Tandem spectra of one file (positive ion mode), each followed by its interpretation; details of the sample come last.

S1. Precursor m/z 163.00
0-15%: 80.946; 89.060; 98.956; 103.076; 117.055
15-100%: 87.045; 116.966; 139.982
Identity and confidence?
Reads as inorganic or metal-containing ion. Confidence 0.80. Observed at 56 s.

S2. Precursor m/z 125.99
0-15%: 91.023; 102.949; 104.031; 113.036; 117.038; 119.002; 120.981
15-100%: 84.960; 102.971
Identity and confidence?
Reads as inorganic or metal-containing ion. Confidence 0.80. Observed at 63 s.

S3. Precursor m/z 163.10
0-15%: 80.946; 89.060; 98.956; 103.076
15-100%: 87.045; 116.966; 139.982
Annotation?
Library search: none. Formula: undetermined. Observed at 63 s.

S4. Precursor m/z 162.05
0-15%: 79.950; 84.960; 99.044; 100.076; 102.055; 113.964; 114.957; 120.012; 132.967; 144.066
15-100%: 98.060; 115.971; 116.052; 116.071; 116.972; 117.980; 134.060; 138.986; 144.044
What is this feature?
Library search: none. Formula: undetermined. Observed at 58 s.

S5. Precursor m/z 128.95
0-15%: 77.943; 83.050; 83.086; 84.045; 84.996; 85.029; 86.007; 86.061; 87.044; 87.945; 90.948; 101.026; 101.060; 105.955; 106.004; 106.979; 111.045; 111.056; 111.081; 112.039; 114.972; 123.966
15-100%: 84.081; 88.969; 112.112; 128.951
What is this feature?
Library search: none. Formula: undetermined. Observed at 56 s.

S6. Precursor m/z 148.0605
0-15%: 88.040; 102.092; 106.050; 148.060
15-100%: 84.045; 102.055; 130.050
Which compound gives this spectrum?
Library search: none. Formula: undetermined. Fragments with one fitting formula: 130.050 C5H8NO3+, 102.055 C4H8NO2+, 88.040 C3H6NO2+, 84.045 C4H6NO+. Possible markers: 84.045 (glutamate or glutamine fragment). Observed at 59 s.

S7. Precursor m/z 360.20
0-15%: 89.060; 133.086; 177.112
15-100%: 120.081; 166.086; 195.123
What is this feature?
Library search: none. Formula: undetermined. Fragments with one fitting formula: 120.081 C8H10N+, 89.060 C4H9O2+. Possible markers: 120.081 (phenylalanine immonium). Observed at 57 s.

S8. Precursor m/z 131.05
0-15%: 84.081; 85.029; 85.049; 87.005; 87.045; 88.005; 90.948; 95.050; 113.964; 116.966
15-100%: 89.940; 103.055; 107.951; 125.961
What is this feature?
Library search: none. Formula: undetermined. Fragments with one fitting formula: 103.055 C8H7+. Observed at 59 s.

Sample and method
Species: Homo sapiens
Mass spectrometer: Q Exactive
Study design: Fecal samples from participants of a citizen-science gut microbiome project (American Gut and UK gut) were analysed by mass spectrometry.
Material: feces
Method: Q Exactive
Project: AMG SeedGrant
